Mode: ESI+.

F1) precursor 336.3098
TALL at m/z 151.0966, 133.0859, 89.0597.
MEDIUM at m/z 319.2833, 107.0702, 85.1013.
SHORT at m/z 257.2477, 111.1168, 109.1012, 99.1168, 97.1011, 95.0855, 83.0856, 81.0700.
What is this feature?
Likely Triethylene Glycol Monododecyl Ether, CCCCCCCCCCCCOCCOCCOCCO or a close isomer (C18H38O4, [M+NH4]+). Likely class: Organooxygen compounds. Elutes at 349 s.
Candidates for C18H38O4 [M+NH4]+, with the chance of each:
  Triethylene Glycol Monododecyl Ether, CCCCCCCCCCCCOCCOCCOCCO, p=72%
  2-[2-[2-(10-methylundecoxy)ethoxy]ethoxy]ethanol, CC(C)CCCCCCCCCOCCOCCOCCO, p=6%
  2-[2-[2-(3-methylundecoxy)ethoxy]ethoxy]ethanol, CCCCCCCCC(C)CCOCCOCCOCCO, p=5%
  2-[2-[2-(9-methylundecoxy)ethoxy]ethoxy]ethanol, CCC(C)CCCCCCCCOCCOCCOCCO, p=4%
  2-[2-[2-(5-methylundecoxy)ethoxy]ethoxy]ethanol, CCCCCCC(C)CCCCOCCOCCOCCO, p=3%
  other, p=10%
Annotated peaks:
  m/z 85.1013 C6H13+
  m/z 107.0702 C4H11O3+
  m/z 151.0966 C6H15O4+
  m/z 319.2833 C18H39O4+

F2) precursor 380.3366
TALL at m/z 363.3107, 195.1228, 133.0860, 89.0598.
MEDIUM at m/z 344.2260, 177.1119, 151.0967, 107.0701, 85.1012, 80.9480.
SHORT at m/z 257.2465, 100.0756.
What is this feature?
Likely 3,6,9,12-Tetraoxatetracosan-1-ol, CCCCCCCCCCCCOCCOCCOCCOCCO or a close isomer (C20H42O5, [M+NH4]+). Likely class: Organooxygen compounds. Elutes at 350 s.
Candidates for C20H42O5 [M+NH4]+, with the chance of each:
  3,6,9,12-Tetraoxatetracosan-1-ol, CCCCCCCCCCCCOCCOCCOCCOCCO, p=81%
  2-[2-[2-[2-(3-methylundecoxy)ethoxy]ethoxy]ethoxy]ethanol, CCCCCCCCC(C)CCOCCOCCOCCOCCO, p=6%
  other, p=13%
Annotated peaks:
  m/z 85.1012 C6H13+
  m/z 107.0701 C4H11O3+
  m/z 151.0967 C6H15O4+
  m/z 195.1228 C8H19O5+
  m/z 363.3107 C20H43O5+

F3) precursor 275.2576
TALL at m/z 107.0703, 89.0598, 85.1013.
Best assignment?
Likely 2-(2-dodecoxyethoxy)ethanol, CCCCCCCCCCCCOCCOCCO or a close isomer (C16H34O3, [M+H]+). Likely class: Organooxygen compounds. Elutes at 350 s.
Candidates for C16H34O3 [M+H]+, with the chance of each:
  2-(2-dodecoxyethoxy)ethanol, CCCCCCCCCCCCOCCOCCO, p=76%
  other, p=24%
Annotated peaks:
  m/z 85.1013 C6H13+
  m/z 107.0703 C4H11O3+

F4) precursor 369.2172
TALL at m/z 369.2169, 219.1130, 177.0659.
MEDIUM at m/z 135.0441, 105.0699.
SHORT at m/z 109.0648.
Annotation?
C22H29N2O3+; most likely C22H28N2O3 as [M+H]+. No structure assigned. Elutes at 350 s.
Annotated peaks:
  m/z 105.0699 C8H9+
  m/z 135.0441 C8H7O2+
  m/z 177.0659 C9H9N2O2+
  m/z 219.1130 C12H15N2O2+
  m/z 369.2169 precursor

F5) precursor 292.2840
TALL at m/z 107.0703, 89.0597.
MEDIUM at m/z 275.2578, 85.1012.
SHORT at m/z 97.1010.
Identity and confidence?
Tentatively 2-(2-dodecoxyethoxy)ethanol, CCCCCCCCCCCCOCCOCCO or a related isomer (C16H34O3, [M+NH4]+). Likely class: Organooxygen compounds. Elutes at 350 s.
Candidates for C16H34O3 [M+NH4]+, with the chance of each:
  2-(2-dodecoxyethoxy)ethanol, CCCCCCCCCCCCOCCOCCO, p=54%
  2-[2-(10-methylundecoxy)ethoxy]ethanol, CC(C)CCCCCCCCCOCCOCCO, p=4%
  2-[2-(9-methylundecoxy)ethoxy]ethanol, CCC(C)CCCCCCCCOCCOCCO, p=3%
  other, p=39%
Annotated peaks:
  m/z 85.1012 C6H13+
  m/z 107.0703 C4H11O3+
  m/z 275.2578 C16H35O3+

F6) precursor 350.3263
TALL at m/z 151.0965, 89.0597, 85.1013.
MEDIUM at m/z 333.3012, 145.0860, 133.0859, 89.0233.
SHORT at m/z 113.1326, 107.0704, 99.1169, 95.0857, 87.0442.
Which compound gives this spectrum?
Tentatively 2-[2-(2-tridecoxyethoxy)ethoxy]ethanol, CCCCCCCCCCCCCOCCOCCOCCO or a related isomer (C19H40O4, [M+NH4]+). Likely class: Organooxygen compounds. Elutes at 351 s.
Candidates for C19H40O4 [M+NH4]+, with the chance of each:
  2-[2-(2-tridecoxyethoxy)ethoxy]ethanol, CCCCCCCCCCCCCOCCOCCOCCO, p=56%
  other, p=44%
Annotated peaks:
  m/z 85.1013 C6H13+
  m/z 87.0442 C4H7O2+
  m/z 89.0233 C3H5O3+
  m/z 107.0704 C4H11O3+
  m/z 145.0860 C7H13O3+
  m/z 151.0965 C6H15O4+
  m/z 333.3012 C19H41O4+

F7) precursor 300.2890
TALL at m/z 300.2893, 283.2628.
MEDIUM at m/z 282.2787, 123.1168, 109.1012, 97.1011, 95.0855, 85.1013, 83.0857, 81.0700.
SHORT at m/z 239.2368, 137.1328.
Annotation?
Likely Palmitoylethanolamide, CCCCCCCCCCCCCCCC(=O)NCCO or a close isomer (C18H37NO2, [M+H]+). Likely class: Organonitrogen compounds. Elutes at 352 s.
Candidates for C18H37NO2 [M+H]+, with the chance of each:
  Palmitoylethanolamide, CCCCCCCCCCCCCCCC(=O)NCCO, p=76%
  2-aminoethyl hexadecanoate, CCCCCCCCCCCCCCCC(=O)OCCN, p=4%
  other, p=20%
Annotated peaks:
  m/z 81.0700 C6H9+
  m/z 83.0857 C6H11+
  m/z 85.1013 C6H13+
  m/z 95.0855 C7H11+
  m/z 97.1011 C7H13+
  m/z 109.1012 C8H13+
  m/z 123.1168 C9H15+
  m/z 239.2368 C16H31O+
  m/z 282.2787 C18H36NO+
  m/z 283.2628 C18H35O2+
  m/z 300.2893 precursor

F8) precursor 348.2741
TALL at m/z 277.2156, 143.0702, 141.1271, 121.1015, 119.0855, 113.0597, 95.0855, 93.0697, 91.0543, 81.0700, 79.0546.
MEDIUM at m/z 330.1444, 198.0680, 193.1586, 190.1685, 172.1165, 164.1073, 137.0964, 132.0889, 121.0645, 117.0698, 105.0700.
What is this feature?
Best ion formula, uncertain: C18H38NO5+. A better scan would help confirm this. Elutes at 354 s.
Annotated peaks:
  m/z 79.0546 C6H7+
  m/z 81.0700 C6H9+
  m/z 91.0543 C7H7+
  m/z 93.0697 C7H9+
  m/z 95.0855 C7H11+
  m/z 105.0700 C8H9+
  m/z 113.0597 C6H9O2+
  m/z 117.0698 C9H9+
  m/z 119.0855 C9H11+
  m/z 121.0645 C8H9O+
  m/z 121.1015 C9H13+
  m/z 137.0964 C9H13O+
  m/z 141.1271 C9H17O+
  m/z 143.0702 C7H11O3+
  m/z 164.1073 C10H14NO+
  m/z 277.2156 C18H29O2+

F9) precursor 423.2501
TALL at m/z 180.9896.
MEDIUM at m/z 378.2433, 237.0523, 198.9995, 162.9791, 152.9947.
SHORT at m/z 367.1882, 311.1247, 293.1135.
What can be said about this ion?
[M+H]+ of C20H39O7P, probably dibutyl 2-dibutoxyphosphorylbutanedioate, CCCCOC(=O)CC(C(=O)OCCCC)P(=O)(OCCCC)OCCCC. Elutes at 354 s.
Candidates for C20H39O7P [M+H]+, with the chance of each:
  dibutyl 2-dibutoxyphosphorylbutanedioate, CCCCOC(=O)CC(C(=O)OCCCC)P(=O)(OCCCC)OCCCC, p=74%
  other, p=26%
Annotated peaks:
  m/z 152.9947 C3H6O5P+
  m/z 162.9791 C4H4O5P+
  m/z 180.9896 C4H6O6P+
  m/z 198.9995 C4H8O7P+
  m/z 237.0523 C8H14O6P+
  m/z 311.1247 C12H24O7P+

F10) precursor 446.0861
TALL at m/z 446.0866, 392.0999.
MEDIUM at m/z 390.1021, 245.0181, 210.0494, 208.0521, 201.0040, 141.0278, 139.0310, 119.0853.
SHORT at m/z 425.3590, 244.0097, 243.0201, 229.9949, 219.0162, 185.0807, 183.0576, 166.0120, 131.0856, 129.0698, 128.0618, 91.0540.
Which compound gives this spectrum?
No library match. Formula: undetermined. Small ions: 131.0856 C10H11+, 129.0698 C10H9+, 119.0853 C9H11+, 91.0540 C7H7+. Elutes at 355 s.

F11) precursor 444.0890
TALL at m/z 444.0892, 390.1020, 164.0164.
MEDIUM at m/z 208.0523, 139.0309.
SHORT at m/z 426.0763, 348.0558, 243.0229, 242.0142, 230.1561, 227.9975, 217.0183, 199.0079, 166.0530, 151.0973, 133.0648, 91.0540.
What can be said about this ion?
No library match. Formula: undetermined. Elutes at 355 s.

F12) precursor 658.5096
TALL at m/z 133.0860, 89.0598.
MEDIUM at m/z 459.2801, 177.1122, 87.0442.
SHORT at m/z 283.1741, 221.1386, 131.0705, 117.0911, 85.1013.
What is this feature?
C33H72NO11+; most likely C33H68O11 as [M+NH4]+. No structure assigned. Likely class: Organooxygen compounds. Elutes at 356 s.
Candidates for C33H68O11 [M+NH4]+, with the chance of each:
  C13-Alcohol-10-ethoxylate, CCCCCCCCCCCCCOCCOCCOCCOCCOCCOCCOCCOCCOCCOCCO, p=23%
  CCCCCCCCCCCC(C)OCCOCCOCCOCCOCCOCCOCCOCCOCCOCCO, p=20%
  CC(C)CCCCCCCCCCOCCOCCOCCOCCOCCOCCOCCOCCOCCOCCO, p=5%
  other, p=52%
Annotated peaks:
  m/z 85.1013 C6H13+
  m/z 87.0442 C4H7O2+
  m/z 89.0598 C4H9O2+
  m/z 133.0860 C6H13O3+
  m/z 177.1122 C8H17O4+
  m/z 459.2801 C20H43O11+

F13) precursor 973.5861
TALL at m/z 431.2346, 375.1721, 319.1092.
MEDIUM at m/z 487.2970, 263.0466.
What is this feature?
Best ion formula, uncertain: C58H87O8P2+. Elutes at 359 s.
Candidates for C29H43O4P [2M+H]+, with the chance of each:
  CC(C)(C)c1cc2c(c(C(C)(C)C)c1)OP(=O)(O)Oc1c(cc(C(C)(C)C)cc1C(C)(C)C)C2, p=30%
  other, p=70%
Annotated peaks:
  m/z 263.0466 C13H12O4P+
  m/z 319.1092 C17H20O4P+
  m/z 375.1721 C21H28O4P+

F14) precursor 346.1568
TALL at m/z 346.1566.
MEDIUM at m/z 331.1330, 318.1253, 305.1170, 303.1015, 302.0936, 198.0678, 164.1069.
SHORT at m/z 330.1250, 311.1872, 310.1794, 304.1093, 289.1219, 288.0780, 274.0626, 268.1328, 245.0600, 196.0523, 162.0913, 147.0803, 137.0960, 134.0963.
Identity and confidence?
C20H25ClNO2+; most likely C20H24ClNO2 as [M+H]+. No structure assigned. Elutes at 359 s.
Candidates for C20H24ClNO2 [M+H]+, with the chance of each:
  CC1=CC(=O)C(C(C)C)=CC1=Nc1cc(C(C)C)c(O)c(Cl)c1C (in silico), p=11%
  other, p=89%
Annotated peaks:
  m/z 134.0963 C9H12N+
  m/z 147.0803 C10H11O+
  m/z 162.0913 C10H12NO+
  m/z 164.1069 C10H14NO+
  m/z 196.0523 C10H11ClNO+
  m/z 198.0678 C10H13ClNO+
  m/z 268.1328 C17H18NO2+
  m/z 274.0626 C15H13ClNO2+
  m/z 302.0936 C17H17ClNO2+
  m/z 303.1015 C17H18ClNO2+•
  m/z 304.1093 C17H19ClNO2+
  m/z 305.1170 C17H20ClNO2+•
  m/z 310.1794 C20H24NO2+
  m/z 311.1872 C20H25NO2+•
  m/z 318.1253 C18H21ClNO2+
  m/z 330.1250 C19H21ClNO2+
  m/z 331.1330 C19H22ClNO2+•
  m/z 346.1566 precursor

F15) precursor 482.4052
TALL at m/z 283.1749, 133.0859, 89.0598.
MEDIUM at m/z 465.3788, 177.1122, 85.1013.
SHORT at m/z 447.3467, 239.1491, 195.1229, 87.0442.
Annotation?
C25H56NO7+; most likely C25H52O7 as [M+NH4]+. No structure assigned. Likely class: Organooxygen compounds. Elutes at 360 s.
Candidates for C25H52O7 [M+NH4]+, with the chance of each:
  CCCCCCCCCCCCCOCCOCCOCCOCCOCCOCCO, p=27%
  CCCCCCCCCCCC(C)OCCOCCOCCOCCOCCOCCO (in silico), p=8%
  other, p=65%
Annotated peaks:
  m/z 85.1013 C6H13+
  m/z 283.1749 C12H27O7+
  m/z 465.3788 C25H53O7+

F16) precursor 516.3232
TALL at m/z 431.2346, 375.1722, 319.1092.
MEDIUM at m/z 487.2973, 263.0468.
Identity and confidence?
Best ion formula, uncertain: C32H42N3O3+. A better scan would help confirm this. Elutes at 360 s.
Annotated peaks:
  m/z 319.1092 C19H15N2O3+
  m/z 375.1722 C23H23N2O3+
  m/z 431.2346 C27H31N2O3+
  m/z 487.2973 C31H39N2O3+

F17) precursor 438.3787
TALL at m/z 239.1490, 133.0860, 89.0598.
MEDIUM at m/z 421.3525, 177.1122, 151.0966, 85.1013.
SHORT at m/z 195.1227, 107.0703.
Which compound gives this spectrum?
C23H52NO6+; most likely C23H48O6 as [M+NH4]+. No structure assigned. Elutes at 361 s.
Candidates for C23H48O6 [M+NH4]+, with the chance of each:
  2-[2-[2-[2-(2-tridecoxyethoxy)ethoxy]ethoxy]ethoxy]ethanol, CCCCCCCCCCCCCOCCOCCOCCOCCOCCO, p=20%
  CCCCCCCCCCCC(C)OCCOCCOCCOCCOCCO (in silico), p=11%
  other, p=69%
Annotated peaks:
  m/z 85.1013 C6H13+
  m/z 151.0966 C6H15O4+
  m/z 195.1227 C8H19O5+
  m/z 239.1490 C10H23O6+
  m/z 421.3525 C23H49O6+

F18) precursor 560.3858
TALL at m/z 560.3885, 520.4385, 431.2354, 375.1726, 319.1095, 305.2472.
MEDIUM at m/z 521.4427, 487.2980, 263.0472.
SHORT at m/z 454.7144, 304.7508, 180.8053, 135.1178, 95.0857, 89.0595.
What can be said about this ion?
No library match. Formula candidates: C33H55NO4P+ (score 0.30, explains 76%). Elutes at 362 s.

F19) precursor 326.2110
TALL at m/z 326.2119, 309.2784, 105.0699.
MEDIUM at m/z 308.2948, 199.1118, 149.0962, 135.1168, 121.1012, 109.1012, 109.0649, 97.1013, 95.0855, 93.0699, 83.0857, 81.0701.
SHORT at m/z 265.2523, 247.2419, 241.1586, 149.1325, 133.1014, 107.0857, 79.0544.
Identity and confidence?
Best ion formula, uncertain: C21H28NO2+. Elutes at 363 s.
Annotated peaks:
  m/z 79.0544 C6H7+
  m/z 81.0701 C6H9+
  m/z 83.0857 C6H11+
  m/z 93.0699 C7H9+
  m/z 95.0855 C7H11+
  m/z 97.1013 C7H13+
  m/z 105.0699 C8H9+
  m/z 107.0857 C8H11+
  m/z 109.0649 C7H9O+
  m/z 109.1012 C8H13+
  m/z 121.1012 C9H13+
  m/z 133.1014 C10H13+
  m/z 135.1168 C10H15+
  m/z 149.0962 C10H13O+
  m/z 149.1325 C11H17+
  m/z 199.1118 C14H15O+
  m/z 241.1586 C17H21O+
  m/z 326.2119 precursor

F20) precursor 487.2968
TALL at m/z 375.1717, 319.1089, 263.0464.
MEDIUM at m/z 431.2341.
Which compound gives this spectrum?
[M+H]+ of C29H43O4P; best candidate, uncertain: CC(C)(C)c1cc2c(c(C(C)(C)C)c1)OP(=O)(O)Oc1c(cc(C(C)(C)C)cc1C(C)(C)C)C2. Likely class: Organic phosphoric acids and derivatives. Elutes at 365 s.
Candidates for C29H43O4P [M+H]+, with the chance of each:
  CC(C)(C)c1cc2c(c(C(C)(C)C)c1)OP(=O)(O)Oc1c(cc(C(C)(C)C)cc1C(C)(C)C)C2, p=54%
  CC(C)(C)c1ccc2c(C(C)(C)C)c1Cc1c(C(C)(C)C)ccc(c1C(C)(C)C)OP(=O)(O)O2, p=4%
  COP1(=O)Oc2c(cc(C(C)(C)C)cc2C(C)(C)C)-c2cc(C(C)(C)C)cc(C(C)(C)C)c2O1, p=4%
  CC(C)(C)c1cc2c(c(C(C)(C)C)c1)Cc1c(cc(C(C)(C)C)cc1C(C)(C)C)OP(=O)(O)O2, p=4%
  other, p=34%
Annotated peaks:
  m/z 263.0464 C13H12O4P+
  m/z 319.1089 C17H20O4P+
  m/z 375.1717 C21H28O4P+
  m/z 431.2341 C25H36O4P+

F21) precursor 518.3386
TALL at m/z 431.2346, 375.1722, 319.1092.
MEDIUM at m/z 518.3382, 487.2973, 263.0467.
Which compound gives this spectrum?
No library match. Formula candidates: C30H49NO4P+ (score 0.29, explains 100%). Neutral losses: CH5N to 487.2973. Elutes at 366 s.

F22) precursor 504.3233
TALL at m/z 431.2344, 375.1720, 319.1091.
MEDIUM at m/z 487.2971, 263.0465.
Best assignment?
[M+NH4]+ of C29H43O4P; best candidate, uncertain: CC(C)(C)c1cc2c(c(C(C)(C)C)c1)OP(=O)(O)Oc1c(cc(C(C)(C)C)cc1C(C)(C)C)C2. Elutes at 366 s.
Candidates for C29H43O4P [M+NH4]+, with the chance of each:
  CC(C)(C)c1cc2c(c(C(C)(C)C)c1)OP(=O)(O)Oc1c(cc(C(C)(C)C)cc1C(C)(C)C)C2, p=63%
  other, p=37%
Annotated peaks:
  m/z 263.0465 C13H12O4P+
  m/z 319.1091 C17H20O4P+
  m/z 375.1720 C21H28O4P+
  m/z 431.2344 C25H36O4P+
  m/z 487.2971 C29H44O4P+

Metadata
Species: Homo sapiens
Acquired on: Q Exactive
Study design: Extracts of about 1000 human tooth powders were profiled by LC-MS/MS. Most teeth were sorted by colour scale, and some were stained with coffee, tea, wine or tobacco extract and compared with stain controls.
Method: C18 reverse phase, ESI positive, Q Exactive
Clinical group: no disease reported
Extract: methanol-water (1:1)
Material: tooth powder
Data set: phase2 1000 teeth
Tags: Teeth, Stains
MassIVE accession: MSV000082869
